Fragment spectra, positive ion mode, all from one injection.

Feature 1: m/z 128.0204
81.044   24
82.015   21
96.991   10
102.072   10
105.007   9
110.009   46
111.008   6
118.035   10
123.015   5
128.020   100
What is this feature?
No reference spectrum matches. No formula scored well. Mass differences fit H2O to 110.009, CH2O2 to 82.015. RT 16 s.

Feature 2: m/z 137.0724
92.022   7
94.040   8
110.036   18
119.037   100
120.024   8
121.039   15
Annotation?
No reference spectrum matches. Formula candidates: C7H9N2O+ (63% of fragment height). RT 17 s.

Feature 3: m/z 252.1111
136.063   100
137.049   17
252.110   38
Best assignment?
[M+H]+ of C10H13N5O3; best candidate, uncertain: Deoxyadenosine, Nc1ncnc2c1ncn2C1CC(O)C(CO)O1. RT 19 s.
Candidates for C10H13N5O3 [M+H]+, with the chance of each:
  Deoxyadenosine, Nc1ncnc2c1ncn2C1CC(O)C(CO)O1 0.58
  5'-deoxyadenosine, CC1OC(n2cnc3c(N)ncnc32)C(O)C1O 0.04
  cordycepin, Nc1ncnc2c1ncn2C1OC(CO)CC1O 0.04
  not listed 0.34

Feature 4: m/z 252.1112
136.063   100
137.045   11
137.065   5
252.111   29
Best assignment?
Likely formula C10H13N5O3 ([M+H]+, ion C10H14N5O3+). A better scan would help confirm this. RT 68 s.

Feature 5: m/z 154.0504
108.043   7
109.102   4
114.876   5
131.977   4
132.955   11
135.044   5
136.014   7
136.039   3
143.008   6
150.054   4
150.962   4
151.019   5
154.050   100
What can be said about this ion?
Likely formula C7H7NO3 ([M+H]+, ion C7H8NO3+). RT 96 s.

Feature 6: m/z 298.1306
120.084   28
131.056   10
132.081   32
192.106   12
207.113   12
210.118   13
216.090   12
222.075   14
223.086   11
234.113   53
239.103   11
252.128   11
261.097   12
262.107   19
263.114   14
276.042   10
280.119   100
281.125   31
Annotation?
Likely formula C14H19NO6 ([M+H]+, ion C14H20NO6+). Likely class: Carboxylic acids and derivatives. A better scan would help confirm this. RT 103 s.
Candidates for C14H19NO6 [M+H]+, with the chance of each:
  O=C(O)C(Cc1ccccc1)NCC(=O)C(O)C(O)CO 0.11
  not listed 0.89

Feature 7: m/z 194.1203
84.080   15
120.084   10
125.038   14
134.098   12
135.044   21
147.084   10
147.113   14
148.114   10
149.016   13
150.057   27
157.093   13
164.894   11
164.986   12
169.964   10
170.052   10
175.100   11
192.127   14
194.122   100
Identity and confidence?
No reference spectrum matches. No formula scored well. Mass differences fit CH2O2 to 148.114, C2H4O2 to 134.098. RT 108 s.

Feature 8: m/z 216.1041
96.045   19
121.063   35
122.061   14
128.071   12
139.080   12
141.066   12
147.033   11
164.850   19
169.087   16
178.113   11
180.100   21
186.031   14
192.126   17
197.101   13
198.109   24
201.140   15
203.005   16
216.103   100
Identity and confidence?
Best ion formula, uncertain: C13H14NO2+. A better scan would help confirm this. RT 112 s.

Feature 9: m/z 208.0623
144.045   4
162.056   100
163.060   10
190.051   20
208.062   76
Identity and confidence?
Likely formula C10H9NO4 ([M+H]+, ion C10H10NO4+). A better scan would help confirm this. RT 125 s.
Candidates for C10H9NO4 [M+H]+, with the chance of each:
  2-(6-hydroxy-2-oxo-1,3-dihydroindol-3-yl)acetic acid, O=C(O)CC1C(=O)Nc2cc(O)ccc21 0.06
  2-(7-hydroxy-2-oxo-1,3-dihydroindol-3-yl)acetic acid, O=C(O)CC1C(=O)Nc2c(O)cccc21 0.06
  2-(5-hydroxy-2-oxo-1,3-dihydroindol-3-yl)acetic acid, O=C(O)CC1C(=O)Nc2ccc(O)cc21 (in silico) 0.04
  not listed 0.84

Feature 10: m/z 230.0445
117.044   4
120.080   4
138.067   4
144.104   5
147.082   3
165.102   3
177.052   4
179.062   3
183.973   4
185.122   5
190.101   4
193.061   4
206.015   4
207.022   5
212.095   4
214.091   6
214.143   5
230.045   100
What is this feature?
Best ion formula, uncertain: C10H9NNaO4+. This ion alone may not settle the call. RT 125 s.

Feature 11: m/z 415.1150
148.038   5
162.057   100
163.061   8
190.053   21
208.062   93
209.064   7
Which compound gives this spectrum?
Main product ions: 208.062 C10H10NO4+, 148.038 C8H6NO2+. The ion is C20H19N2O8+. RT 128 s.

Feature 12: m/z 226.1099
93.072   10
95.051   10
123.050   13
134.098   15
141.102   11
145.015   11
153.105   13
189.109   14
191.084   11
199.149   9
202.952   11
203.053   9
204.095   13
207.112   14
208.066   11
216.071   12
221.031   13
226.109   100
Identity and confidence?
Best ion formula, uncertain: C11H16NO4+. A better scan would help confirm this. RT 136 s.

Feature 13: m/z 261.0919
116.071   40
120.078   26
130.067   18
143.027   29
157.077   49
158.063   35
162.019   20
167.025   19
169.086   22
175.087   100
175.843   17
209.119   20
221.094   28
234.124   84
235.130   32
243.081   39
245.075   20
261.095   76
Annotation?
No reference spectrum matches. No formula scored well. Mass differences fit H2O to 243.081. Fragments with one fitting formula: 116.071 C5H10NO2+. RT 138 s.

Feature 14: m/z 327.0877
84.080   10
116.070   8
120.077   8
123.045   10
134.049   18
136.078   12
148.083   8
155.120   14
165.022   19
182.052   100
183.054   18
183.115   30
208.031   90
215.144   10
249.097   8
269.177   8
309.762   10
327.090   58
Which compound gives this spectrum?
Assigned ions: 249.097 C11H13N4O3+, 123.045 C7H7O2+, 120.077 C3H10N3O2+, 84.080 C5H10N+. Likely formula C11H14N6O4S ([M+H]+, ion C11H15N6O4S+). RT 144 s.
Candidates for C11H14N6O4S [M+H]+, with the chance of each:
  CSc1nc(NC(=O)NC(C(=O)O)C(C)O)c2[nH]cnc2n1 0.43
  not listed 0.57

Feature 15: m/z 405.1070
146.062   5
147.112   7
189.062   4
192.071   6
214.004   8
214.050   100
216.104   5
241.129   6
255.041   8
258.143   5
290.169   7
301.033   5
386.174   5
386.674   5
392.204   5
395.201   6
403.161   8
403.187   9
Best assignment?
[2M+Na]+ of C10H9NO3, probably (2-oxo-2,3-dihydro-1H-indol-3-yl)acetic acid, O=C(O)CC1C(O)=Nc2ccccc21. This ion alone may not settle the call. RT 149 s.

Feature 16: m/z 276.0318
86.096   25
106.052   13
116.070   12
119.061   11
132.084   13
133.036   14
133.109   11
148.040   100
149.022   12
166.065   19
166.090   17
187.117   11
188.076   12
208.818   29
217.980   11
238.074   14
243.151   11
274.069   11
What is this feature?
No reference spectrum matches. No formula scored well. RT 153 s.

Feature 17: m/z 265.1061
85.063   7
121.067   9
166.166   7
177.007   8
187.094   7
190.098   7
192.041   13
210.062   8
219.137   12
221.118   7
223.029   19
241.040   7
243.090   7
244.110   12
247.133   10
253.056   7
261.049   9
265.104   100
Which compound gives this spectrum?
Best ion formula, uncertain: C12H18NaO5+. This ion alone may not settle the call. RT 163 s.

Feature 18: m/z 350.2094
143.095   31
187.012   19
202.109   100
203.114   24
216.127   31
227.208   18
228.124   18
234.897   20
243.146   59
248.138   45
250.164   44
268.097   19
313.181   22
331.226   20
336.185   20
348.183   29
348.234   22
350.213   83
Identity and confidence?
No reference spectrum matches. Formula candidates: C16H33NO5P+ (61% of fragment height). RT 170 s.

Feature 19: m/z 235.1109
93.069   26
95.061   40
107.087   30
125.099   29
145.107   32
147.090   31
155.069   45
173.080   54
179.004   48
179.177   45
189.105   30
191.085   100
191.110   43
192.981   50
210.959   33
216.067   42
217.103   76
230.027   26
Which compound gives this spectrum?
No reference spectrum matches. No formula scored well. Mass differences fit CH2O2 to 189.105. Fragments with one fitting formula: 107.087 C8H11+. RT 172 s.

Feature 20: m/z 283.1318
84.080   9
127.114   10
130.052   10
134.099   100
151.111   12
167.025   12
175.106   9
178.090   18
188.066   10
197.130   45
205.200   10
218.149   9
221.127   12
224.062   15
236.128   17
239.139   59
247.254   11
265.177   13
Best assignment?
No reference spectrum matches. No formula scored well. Mass differences fit C3H2O3 to 197.130. Fragments with one fitting formula: 84.080 C5H10N+. RT 180 s.

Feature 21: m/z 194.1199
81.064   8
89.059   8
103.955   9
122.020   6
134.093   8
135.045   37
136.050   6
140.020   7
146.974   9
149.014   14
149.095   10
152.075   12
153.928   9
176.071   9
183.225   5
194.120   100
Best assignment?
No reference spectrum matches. No formula scored well. Mass differences fit C3H9N to 135.045. Fragments with one fitting formula: 89.059 C4H9O2+. RT 184 s.

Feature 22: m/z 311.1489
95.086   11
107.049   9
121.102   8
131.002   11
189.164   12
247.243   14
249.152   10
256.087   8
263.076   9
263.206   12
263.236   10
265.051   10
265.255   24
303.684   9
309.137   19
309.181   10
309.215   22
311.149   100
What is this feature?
Best ion formula, uncertain: C14H24NaO6+. This ion alone may not settle the call. RT 197 s.

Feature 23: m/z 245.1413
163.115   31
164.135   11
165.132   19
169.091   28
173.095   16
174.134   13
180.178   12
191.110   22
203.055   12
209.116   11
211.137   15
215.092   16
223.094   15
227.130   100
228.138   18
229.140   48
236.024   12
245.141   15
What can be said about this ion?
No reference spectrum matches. No formula scored well. Mass differences fit H2O to 227.130, 3 H2O to 191.110. RT 206 s.

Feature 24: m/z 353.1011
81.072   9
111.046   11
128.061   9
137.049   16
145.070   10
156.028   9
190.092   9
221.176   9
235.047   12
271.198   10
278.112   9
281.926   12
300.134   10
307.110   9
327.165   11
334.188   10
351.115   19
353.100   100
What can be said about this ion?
Best ion formula, uncertain: C18H18NaO6+. This ion alone may not settle the call. RT 209 s.

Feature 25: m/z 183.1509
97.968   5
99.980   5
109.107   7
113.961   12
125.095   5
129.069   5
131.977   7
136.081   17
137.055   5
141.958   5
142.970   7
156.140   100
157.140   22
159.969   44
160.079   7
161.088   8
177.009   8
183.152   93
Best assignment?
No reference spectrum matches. No formula scored well. Mass differences fit HCN to 156.140. Fragments with one fitting formula: 156.140 C9H18NO+. RT 211 s.

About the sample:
Sample origin: Mus musculus
MS platform: maXis
Study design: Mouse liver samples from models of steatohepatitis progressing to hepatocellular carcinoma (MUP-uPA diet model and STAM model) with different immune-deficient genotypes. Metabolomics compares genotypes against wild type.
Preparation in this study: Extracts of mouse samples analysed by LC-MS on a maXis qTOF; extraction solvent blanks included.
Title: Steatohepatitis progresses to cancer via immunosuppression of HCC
